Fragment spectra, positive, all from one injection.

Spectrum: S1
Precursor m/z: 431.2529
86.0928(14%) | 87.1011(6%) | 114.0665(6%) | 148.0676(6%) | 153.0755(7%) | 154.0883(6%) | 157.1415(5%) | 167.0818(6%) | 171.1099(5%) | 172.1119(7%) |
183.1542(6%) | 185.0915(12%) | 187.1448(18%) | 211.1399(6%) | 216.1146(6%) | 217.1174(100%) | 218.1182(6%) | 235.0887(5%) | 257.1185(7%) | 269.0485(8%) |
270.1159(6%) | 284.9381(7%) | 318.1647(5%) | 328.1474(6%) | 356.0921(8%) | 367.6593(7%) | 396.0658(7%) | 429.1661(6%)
Ion C19H35N4O7+, likely [M+H]+ of C19H34N4O7; structure open. Likely class: Polypeptides. A better scan would help confirm this. RT 1.7 min.
Peak assignments: 328.1474 = C14H22N3O6+ (loss of C5H13NO); 318.1647 = C13H24N3O6+ (loss of C6H11NO); 257.1185 = C16H17O3+ (loss of C3H18N4O4); 235.0887 = C15H11N2O+ (loss of C4H24N2O6); 217.1174 = C9H17N2O4+; 211.1399 = C6H19N4O4+; 187.1448 = C9H19N2O2+; 185.0915 = C8H13N2O3+; 172.1119 = C12H14N+; 167.0818 = C8H11N2O2+; 114.0665 = C4H8N3O+

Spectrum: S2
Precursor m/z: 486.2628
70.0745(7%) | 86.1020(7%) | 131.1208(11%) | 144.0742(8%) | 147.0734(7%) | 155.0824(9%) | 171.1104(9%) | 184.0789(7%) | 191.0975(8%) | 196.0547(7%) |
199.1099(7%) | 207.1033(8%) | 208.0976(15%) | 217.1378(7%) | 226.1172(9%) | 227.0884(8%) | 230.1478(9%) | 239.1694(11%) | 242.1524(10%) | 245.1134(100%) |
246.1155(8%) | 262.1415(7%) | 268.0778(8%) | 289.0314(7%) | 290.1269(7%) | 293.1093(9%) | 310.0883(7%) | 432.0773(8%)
Ion C21H36N5O8+, likely [M+H]+ of C21H35N5O8; structure open. A better scan would help confirm this. RT 1.8 min.
Peak assignments: 293.1093 = C9H17N4O7+ (loss of C12H19NO); 268.0778 = C7H14N3O8+; 245.1134 = C10H17N2O5+; 239.1694 = C8H23N4O4+; 230.1478 = C10H20N3O3+; 227.0884 = C6H15N2O7+; 208.0976 = C11H14NO3+; 207.1033 = C12H15O3+; 196.0547 = C4H10N3O6+; 155.0824 = C7H11N2O2+
Structure candidates for C21H35N5O8 [M+H]+, most likely first: CC(C)CC(N)C(=O)NC(CCC(N)=O)C(=O)N1CCCC1C(=O)NC(CCC(=O)O)C(=O)O (in silico) 0.07; CCC(C)C(N)C(=O)NC(CCC(N)=O)C(=O)N1CCCC1C(=O)NC(CCC(=O)O)C(=O)O (in silico) 0.05; something else 0.88

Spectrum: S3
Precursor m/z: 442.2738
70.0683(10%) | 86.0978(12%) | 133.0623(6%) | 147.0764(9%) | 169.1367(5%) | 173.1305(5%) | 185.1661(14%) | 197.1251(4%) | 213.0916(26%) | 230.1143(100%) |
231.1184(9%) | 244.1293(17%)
Ion C20H36N5O6+, likely [M+H]+ of C20H35N5O6; structure open. RT 1.8 min.
Peak assignments: 244.1293 = C10H18N3O4+ (loss of C10H18N2O2); 230.1143 = C9H16N3O4+; 213.0916 = C14H13O2+; 197.1251 = C5H17N4O4+; 185.1661 = C10H21N2O+; 173.1305 = C13H17+; 147.0764 = C5H11N2O3+; 133.0623 = C4H9N2O3+; 86.0978 = C5H12N+
Structure candidates for C20H35N5O6 [M+H]+, most likely first: CCC(C)C(N)C(=O)NC(C(=O)N1CCCC1C(=O)NC(CC(N)=O)C(=O)O)C(C)C (in silico) 0.06; CC(C)CC(N)C(=O)NC(C(=O)N1CCCC1C(=O)NC(CC(N)=O)C(=O)O)C(C)C (in silico) 0.04; something else 0.90

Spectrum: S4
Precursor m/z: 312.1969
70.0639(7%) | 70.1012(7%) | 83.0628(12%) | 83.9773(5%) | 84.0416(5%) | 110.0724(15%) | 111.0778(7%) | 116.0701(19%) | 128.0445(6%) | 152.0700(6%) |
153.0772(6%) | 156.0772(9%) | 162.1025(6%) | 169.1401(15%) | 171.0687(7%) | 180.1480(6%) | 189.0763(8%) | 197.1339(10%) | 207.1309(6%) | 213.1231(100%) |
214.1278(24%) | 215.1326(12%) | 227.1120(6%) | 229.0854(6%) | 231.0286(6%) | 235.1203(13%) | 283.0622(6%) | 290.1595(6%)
Tentative composition C20H26NO2+. A better scan would help confirm this. Some main peaks are unassigned, so the spectrum may be mixed. RT 1.8 min.

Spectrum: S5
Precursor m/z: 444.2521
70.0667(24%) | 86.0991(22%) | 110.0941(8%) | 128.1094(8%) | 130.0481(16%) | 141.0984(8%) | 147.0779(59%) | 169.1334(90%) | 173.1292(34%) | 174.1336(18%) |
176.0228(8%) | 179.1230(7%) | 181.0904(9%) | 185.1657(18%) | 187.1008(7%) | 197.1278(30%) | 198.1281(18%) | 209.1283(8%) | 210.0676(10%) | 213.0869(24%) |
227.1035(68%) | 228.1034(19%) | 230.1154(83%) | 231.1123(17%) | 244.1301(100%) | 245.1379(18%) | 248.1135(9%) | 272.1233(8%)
Ion C19H34N5O7+, likely [M+H]+ of C19H33N5O7; structure open. RT 1.9 min.
Peak assignments: 272.1233 = C11H18N3O5+ (loss of C8H16N2O2); 248.1135 = C10H18NO6+ (loss of C9H16N4O); 245.1379 = C12H21O5+ (loss of C7H13N5O2); 244.1301 = C10H18N3O4+; 231.1123 = C13H15N2O2+; 228.1034 = C14H14NO2+; 227.1035 = C10H15N2O4+; 213.0869 = C9H13N2O4+; 209.1283 = C11H17N2O2+; 198.1281 = C14H16N+; 197.1278 = C10H17N2O2+; 185.1657 = C10H21N2O+; 174.1336 = C6H16N5O+; 173.1292 = C8H17N2O2+; 169.1334 = C9H17N2O+; 147.0779 = C5H11N2O3+; 70.0667 = C4H8N+

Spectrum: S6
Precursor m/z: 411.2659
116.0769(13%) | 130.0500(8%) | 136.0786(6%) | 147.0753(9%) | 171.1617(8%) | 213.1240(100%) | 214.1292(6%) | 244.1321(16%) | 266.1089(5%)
[M+H]+ of C20H34N4O5; a weak lead is CC(C)C(N)C(=O)NC(C(=O)N1CCCC1C(=O)N1CCCC1C(=O)O)C(C)C or something close to it. A better scan would help confirm this. RT 1.9 min.
Peak assignments: 213.1240 = C10H17N2O3+ (loss of C10H18N2O2); 147.0753 = C5H11N2O3+; 130.0500 = C5H8NO3+
Structure candidates for C20H34N4O5 [M+H]+, most likely first: CC(C)C(N)C(=O)NC(C(=O)N1CCCC1C(=O)N1CCCC1C(=O)O)C(C)C 0.59; something else 0.41

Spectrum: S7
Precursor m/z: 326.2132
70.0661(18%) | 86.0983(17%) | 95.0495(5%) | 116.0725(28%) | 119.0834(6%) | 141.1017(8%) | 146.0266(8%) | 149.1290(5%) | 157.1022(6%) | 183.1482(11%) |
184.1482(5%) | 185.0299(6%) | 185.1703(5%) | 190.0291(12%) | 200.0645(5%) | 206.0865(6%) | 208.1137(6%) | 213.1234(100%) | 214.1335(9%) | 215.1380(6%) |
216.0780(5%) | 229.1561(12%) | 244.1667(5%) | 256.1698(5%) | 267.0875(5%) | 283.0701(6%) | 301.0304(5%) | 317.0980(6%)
Tentative composition C21H28NO2+. A better scan would help confirm this. Some main peaks are unassigned, so the spectrum may be mixed. RT 2.0 min.

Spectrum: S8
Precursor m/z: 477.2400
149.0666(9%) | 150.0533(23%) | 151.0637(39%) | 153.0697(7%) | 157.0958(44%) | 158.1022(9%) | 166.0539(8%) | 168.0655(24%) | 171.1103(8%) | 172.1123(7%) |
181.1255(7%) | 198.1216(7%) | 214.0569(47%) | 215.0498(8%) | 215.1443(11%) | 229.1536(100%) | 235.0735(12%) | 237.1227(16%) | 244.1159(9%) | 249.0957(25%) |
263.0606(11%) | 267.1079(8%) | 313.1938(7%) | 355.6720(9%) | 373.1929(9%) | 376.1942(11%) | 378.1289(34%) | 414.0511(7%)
Ion C20H37N4O7S+, likely [M+H]+ of C20H36N4O7S; structure open. A better scan would help confirm this. RT 2.0 min.
Peak assignments: 378.1289 = C14H24N3O7S+ (loss of C6H13N); 237.1227 = C12H17N2O3+; 229.1536 = C11H21N2O3+; 198.1216 = C9H16N3O2+; 172.1123 = C12H14N+; 168.0655 = C8H10NO3+; 166.0539 = C5H12NO3S+; 157.0958 = C7H13N2O2+
Structure candidates for C20H36N4O7S [M+H]+, most likely first: CCC(C)C(NC(=O)C1CCCN1C(=O)C(CCS(C)=O)NC(=O)C(N)C(C)O)C(=O)O (in silico) 0.07; CC(C)CC(NC(=O)C1CCCN1C(=O)C(CCS(C)=O)NC(=O)C(N)C(C)O)C(=O)O (in silico) 0.03; something else 0.90

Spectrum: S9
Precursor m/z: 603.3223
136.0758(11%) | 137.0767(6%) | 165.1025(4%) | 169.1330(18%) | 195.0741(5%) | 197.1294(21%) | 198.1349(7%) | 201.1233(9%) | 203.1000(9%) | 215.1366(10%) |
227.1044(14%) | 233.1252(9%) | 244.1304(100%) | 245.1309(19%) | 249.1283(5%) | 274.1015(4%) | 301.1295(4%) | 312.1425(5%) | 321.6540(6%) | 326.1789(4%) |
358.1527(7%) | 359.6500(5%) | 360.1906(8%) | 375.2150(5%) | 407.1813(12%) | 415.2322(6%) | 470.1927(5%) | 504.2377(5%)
Tentative composition C29H43N6O8+. A better scan would help confirm this. RT 2.1 min.
Peak assignments: 504.2377 = C25H34N3O8+ (loss of C4H9N3); 470.1927 = C24H28N3O7+ (loss of C5H15N3O); 233.1252 = C8H17N4O4+; 201.1233 = C9H17N2O3+; 197.1294 = C10H17N2O2+; 169.1330 = C9H17N2O+; 165.1025 = C9H13N2O+; 136.0758 = C8H10NO+
Structure candidates for C29H42N6O8 [M+H]+, most likely first: CC(C)C(N)C(=O)N1CCCC1C(=O)NC(Cc1ccc(O)cc1)C(=O)N1CCCC1C(=O)NC(CCC(N)=O)C(=O)O 0.27; something else 0.73

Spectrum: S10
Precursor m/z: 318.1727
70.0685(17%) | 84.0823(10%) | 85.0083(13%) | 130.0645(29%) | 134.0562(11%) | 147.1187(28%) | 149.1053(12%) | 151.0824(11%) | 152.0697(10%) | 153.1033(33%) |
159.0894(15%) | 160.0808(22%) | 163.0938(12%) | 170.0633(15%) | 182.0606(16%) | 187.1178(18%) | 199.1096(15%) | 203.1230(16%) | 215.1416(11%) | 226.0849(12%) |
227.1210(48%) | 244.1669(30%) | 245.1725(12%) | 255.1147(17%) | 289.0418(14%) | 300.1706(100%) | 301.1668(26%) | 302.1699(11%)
Tentative composition C18H24NO4+. A better scan would help confirm this. Some main peaks are unassigned, so the spectrum may be mixed. RT 2.1 min.

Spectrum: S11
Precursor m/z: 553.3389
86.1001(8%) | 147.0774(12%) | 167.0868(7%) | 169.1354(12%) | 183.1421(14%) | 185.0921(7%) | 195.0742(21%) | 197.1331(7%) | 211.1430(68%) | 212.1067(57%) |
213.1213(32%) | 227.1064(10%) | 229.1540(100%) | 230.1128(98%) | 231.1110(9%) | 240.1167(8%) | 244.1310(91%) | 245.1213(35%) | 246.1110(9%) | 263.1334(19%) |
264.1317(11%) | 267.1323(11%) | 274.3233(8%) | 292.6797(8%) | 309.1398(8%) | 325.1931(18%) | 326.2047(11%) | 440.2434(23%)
Ion C26H45N6O7+, likely [M+H]+ of C26H44N6O7; structure open. A better scan would help confirm this. RT 2.4 min.
Peak assignments: 325.1931 = C13H29N2O7+; 309.1398 = C10H21N4O7+; 263.1334 = C9H19N4O5+; 240.1167 = C7H18N3O6+; 230.1128 = C9H16N3O4+; 229.1540 = C11H21N2O3+; 212.1067 = C14H14NO+; 211.1430 = C11H19N2O2+; 197.1331 = C15H17+; 185.0921 = C8H13N2O3+; 169.1354 = C9H17N2O+; 147.0774 = C5H11N2O3+
Structure candidates for C26H44N6O7 [M+H]+, most likely first: CC(C)CC(N)C(=O)N1CCCC1C(=O)NC(C(=O)N1CCCC1C(=O)NC(CCC(N)=O)C(=O)O)C(C)C 0.27; CCC(C)C(N)C(=O)N1CCCC1C(=O)NC(C(=O)N1CCCC1C(=O)NC(CCC(N)=O)C(=O)O)C(C)C (in silico) 0.06; something else 0.67

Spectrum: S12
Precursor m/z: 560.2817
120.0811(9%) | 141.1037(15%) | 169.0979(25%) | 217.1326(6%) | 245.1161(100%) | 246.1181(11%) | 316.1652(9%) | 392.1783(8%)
Likely CC(N)C(=O)N1CCCC1C(=O)NC(Cc1ccccc1)C(=O)N1CCCC1C(=O)NC(CCC(=O)O)C(=O)O or a close isomer (C27H37N5O8, [M+H]+). RT 2.4 min.
Peak assignments: 245.1161 = C15H17O3+; 217.1326 = C13H17N2O+; 169.0979 = C8H13N2O2+; 141.1037 = C7H13N2O+; 120.0811 = C8H10N+
Structure candidates for C27H37N5O8 [M+H]+, most likely first: CC(N)C(=O)N1CCCC1C(=O)NC(Cc1ccccc1)C(=O)N1CCCC1C(=O)NC(CCC(=O)O)C(=O)O 0.76; something else 0.24

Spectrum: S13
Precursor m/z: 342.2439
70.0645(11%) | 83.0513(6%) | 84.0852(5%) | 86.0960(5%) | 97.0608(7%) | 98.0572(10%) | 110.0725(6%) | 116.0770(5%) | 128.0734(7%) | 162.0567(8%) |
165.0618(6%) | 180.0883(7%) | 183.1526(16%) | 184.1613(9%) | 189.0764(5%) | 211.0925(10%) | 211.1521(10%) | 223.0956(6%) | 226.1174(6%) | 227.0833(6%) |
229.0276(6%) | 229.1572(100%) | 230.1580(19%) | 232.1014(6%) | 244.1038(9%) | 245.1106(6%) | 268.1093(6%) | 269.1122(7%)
Tentative composition C22H32NO2+. RT 2.4 min.
Peak assignments: 229.1572 = C16H21O+ (loss of C6H11NO); 162.0567 = C9H8NO2+ (loss of C13H24); 86.0960 = C5H12N+; 70.0645 = C4H8N+

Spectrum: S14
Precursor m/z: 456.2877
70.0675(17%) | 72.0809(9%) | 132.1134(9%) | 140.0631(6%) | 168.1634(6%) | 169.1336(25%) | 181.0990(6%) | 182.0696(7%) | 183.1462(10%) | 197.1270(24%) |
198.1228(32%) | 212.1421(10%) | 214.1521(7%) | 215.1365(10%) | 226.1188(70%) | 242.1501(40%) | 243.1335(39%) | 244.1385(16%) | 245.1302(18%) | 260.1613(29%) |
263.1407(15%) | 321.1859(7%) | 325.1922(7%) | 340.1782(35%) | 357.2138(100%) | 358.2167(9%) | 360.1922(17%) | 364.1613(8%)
Tentative composition C21H38N5O6+. A better scan would help confirm this. RT 2.4 min.
Peak assignments: 360.1922 = C19H26N3O4+ (loss of C2H12N2O2); 357.2138 = C16H29N4O5+ (loss of C5H9NO); 325.1922 = C20H25N2O2+ (loss of CH13N3O4); 243.1335 = C11H19N2O4+; 242.1501 = C11H20N3O3+; 226.1188 = C10H16N3O3+; 212.1421 = C15H18N+; 198.1228 = C9H16N3O2+; 182.0696 = C11H8N3+; 169.1336 = C9H17N2O+; 132.1134 = C5H14N3O+; 72.0809 = C4H10N+
Structure candidates for C21H37N5O6 [M+H]+, most likely first: CC(C)CC(NC(=O)C(CCC(N)=O)NC(=O)C1CCCN1C(=O)C(N)C(C)C)C(=O)O (in silico) 0.09; CCC(C)C(NC(=O)C(CCC(N)=O)NC(=O)C1CCCN1C(=O)C(N)C(C)C)C(=O)O (in silico) 0.03; something else 0.88

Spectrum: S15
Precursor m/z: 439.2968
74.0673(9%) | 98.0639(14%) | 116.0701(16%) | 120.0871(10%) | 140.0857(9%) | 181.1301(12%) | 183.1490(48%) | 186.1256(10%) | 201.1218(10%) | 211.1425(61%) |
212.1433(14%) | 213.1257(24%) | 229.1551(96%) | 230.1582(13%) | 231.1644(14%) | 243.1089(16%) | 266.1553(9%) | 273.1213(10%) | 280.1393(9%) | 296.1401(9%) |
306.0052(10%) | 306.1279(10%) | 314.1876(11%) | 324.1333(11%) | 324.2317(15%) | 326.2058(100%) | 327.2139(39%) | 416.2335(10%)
Ion C22H39N4O5+, likely [M+H]+ of C22H38N4O5; structure open. A better scan would help confirm this. RT 2.4 min.
Peak assignments: 327.2139 = C18H31O5+ (loss of C4H8N4); 326.2058 = C16H28N3O4+ (loss of C6H11NO); 273.1213 = C10H17N4O5+ (loss of C12H22); 243.1089 = C9H15N4O4+ (loss of C13H24O); 229.1551 = C11H21N2O3+; 201.1218 = C9H17N2O3+; 183.1490 = C10H19N2O+; 181.1301 = C5H17N4O3+; 116.0701 = C5H10NO2+

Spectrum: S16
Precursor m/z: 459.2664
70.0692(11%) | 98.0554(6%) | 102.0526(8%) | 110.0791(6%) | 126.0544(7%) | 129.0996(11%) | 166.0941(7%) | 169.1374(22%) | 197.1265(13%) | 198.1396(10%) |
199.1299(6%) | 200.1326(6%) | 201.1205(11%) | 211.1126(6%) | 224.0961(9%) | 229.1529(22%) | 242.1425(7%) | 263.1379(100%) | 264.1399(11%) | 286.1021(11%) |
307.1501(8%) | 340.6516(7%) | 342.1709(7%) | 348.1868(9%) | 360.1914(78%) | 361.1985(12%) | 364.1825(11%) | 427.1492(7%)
Tentative composition C24H35N4O5+. A better scan would help confirm this. RT 2.5 min.
Peak assignments: 364.1825 = C18H26N3O5+ (loss of C6H9N); 360.1914 = C19H26N3O4+ (loss of C5H9NO); 342.1709 = C20H24NO4+ (loss of C4H11N3O); 229.1529 = C11H21N2O3+; 211.1126 = C15H15O+; 126.0544 = C6H8NO2+

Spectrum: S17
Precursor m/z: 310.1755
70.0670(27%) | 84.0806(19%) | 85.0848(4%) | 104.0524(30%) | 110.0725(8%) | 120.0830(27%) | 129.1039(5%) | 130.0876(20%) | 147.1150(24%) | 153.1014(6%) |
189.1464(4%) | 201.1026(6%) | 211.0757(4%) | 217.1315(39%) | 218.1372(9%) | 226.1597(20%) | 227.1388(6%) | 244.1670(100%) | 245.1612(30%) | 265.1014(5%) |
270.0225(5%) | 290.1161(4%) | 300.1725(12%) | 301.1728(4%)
Tentative composition C15H24N3O4+. The call may need more than this one scan. RT 2.5 min.
Peak assignments: 244.1670 = C11H22N3O3+ (loss of C4H2O); 227.1388 = C11H19N2O3+ (loss of C4H5NO); 217.1315 = C13H17N2O+ (loss of C2H7NO3); 201.1026 = C12H13N2O+ (loss of C3H11NO3); 153.1014 = C8H13N2O+ (loss of C7H11NO3); 147.1150 = C11H15+ (loss of C4H9N3O4); 130.0876 = C6H12NO2+ (loss of C9H12N2O2); 129.1039 = C6H13N2O+ (loss of C9H11NO3); 84.0806 = C5H10N+; 70.0670 = C4H8N+
Structure candidates for C15H23N3O4 [M+H]+, most likely first: Pro-Pro-Pro, O=C(O)C1CCCN1C(=O)C1CCCN1C(=O)C1CCCN1 0.47; something else 0.53

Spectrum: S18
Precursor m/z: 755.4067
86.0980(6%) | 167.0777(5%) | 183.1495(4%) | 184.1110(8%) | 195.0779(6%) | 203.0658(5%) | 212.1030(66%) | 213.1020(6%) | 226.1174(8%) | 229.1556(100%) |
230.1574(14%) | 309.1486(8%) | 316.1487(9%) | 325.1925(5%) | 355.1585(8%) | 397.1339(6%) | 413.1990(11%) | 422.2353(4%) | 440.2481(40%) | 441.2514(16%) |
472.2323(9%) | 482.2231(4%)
Ion C33H55N8O12+, likely [M+H]+ of C33H54N8O12; structure open. RT 2.6 min.
Peak assignments: 229.1556 = C11H21N2O3+; 226.1174 = C10H16N3O3+; 213.1020 = C13H13N2O+; 212.1030 = C9H14N3O3+; 195.0779 = C9H11N2O3+; 184.1110 = C13H14N+; 183.1495 = C10H19N2O+; 86.0980 = C5H12N+

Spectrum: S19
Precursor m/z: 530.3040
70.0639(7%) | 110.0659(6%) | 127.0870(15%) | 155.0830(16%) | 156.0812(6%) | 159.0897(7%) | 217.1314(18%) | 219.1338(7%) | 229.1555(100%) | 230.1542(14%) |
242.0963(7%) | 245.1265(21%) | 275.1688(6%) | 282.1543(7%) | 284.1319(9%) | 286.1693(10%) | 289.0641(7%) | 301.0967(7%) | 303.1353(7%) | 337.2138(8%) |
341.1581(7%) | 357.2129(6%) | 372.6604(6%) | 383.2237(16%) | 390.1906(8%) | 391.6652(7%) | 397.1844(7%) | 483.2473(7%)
[M+H]+ of C27H39N5O6; a weak lead is CCC(C)C(NC(=O)C1CCCN1C(=O)CNC(=O)C1CCCN1C(=O)C(N)Cc1ccccc1)C(=O)O or something close to it. A better scan would help confirm this. RT 2.6 min.
Peak assignments: 397.1844 = C21H25N4O4+ (loss of C6H15NO2); 390.1906 = C21H28NO6+ (loss of C6H12N4); 303.1353 = C16H19N2O4+; 282.1543 = C12H20N5O3+; 275.1688 = C11H23N4O4+; 242.0963 = C18H12N+; 230.1542 = C15H20NO+; 229.1555 = C11H21N2O3+; 219.1338 = C9H19N2O4+; 156.0812 = C11H10N+; 155.0830 = C7H11N2O2+; 127.0870 = C6H11N2O+; 70.0639 = C4H8N+
Structure candidates for C27H39N5O6 [M+H]+, most likely first: CCC(C)C(NC(=O)C1CCCN1C(=O)CNC(=O)C1CCCN1C(=O)C(N)Cc1ccccc1)C(=O)O 0.29; CC(C)CC(NC(=O)C1CCCN1C(=O)CNC(=O)C1CCCN1C(=O)C(N)Cc1ccccc1)C(=O)O (in silico) 0.07; CCC(C)C(NC(=O)C1CCCN1C(=O)C(Cc1ccccc1)NC(=O)C1CCCN1C(=O)CN)C(=O)O 0.03; something else 0.61

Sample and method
Organism or sample type: Pseudomonas aeruginosa
Mass spectrometer: microTOF LC
Strain: PA14
Extract: ethyl acetate/methanol
Genotype: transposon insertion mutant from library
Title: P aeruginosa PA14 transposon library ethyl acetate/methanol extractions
